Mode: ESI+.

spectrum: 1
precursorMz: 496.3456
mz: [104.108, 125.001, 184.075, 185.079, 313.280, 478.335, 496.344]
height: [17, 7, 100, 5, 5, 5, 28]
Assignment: Candidate ion formulas, none certain: C28H50NO4S+ (score 0.53, explains 53%). The first would be C28H49NO4S as [M+H]+. Under C28H50NO4S+: assigned ions: 478.335 C28H48NO3S+, 184.075 C12H10NO+. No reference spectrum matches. Eluted at 7.0 min.

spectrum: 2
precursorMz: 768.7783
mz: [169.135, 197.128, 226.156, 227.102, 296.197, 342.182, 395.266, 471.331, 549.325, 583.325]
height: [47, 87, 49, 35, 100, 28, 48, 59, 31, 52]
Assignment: No formula scored well. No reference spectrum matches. Eluted at 4.7 min.

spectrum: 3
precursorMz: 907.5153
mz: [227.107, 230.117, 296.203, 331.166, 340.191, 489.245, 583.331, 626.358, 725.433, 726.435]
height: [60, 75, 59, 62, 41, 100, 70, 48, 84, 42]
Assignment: No formula scored well. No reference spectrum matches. Eluted at 5.0 min.

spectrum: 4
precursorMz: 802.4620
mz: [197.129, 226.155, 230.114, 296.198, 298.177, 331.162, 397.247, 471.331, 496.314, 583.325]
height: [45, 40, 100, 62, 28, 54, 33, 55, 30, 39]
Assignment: No formula scored well. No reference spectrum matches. Eluted at 4.7 min.

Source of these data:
Source given for the study: food fermentation metagenome
MS platform: maXis
Preparation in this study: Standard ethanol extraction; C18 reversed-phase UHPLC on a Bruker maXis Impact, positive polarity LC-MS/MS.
Sample: material: bloomy cheese; extract: ethanol; method: C18 RP-UHPLC, positive, maXis Impact; food category: Cheese_goat_soft_bloomy
Title: GFOP - Food - Plate7 cheese
Tags: Global FoodOmics Food cheese untargeted
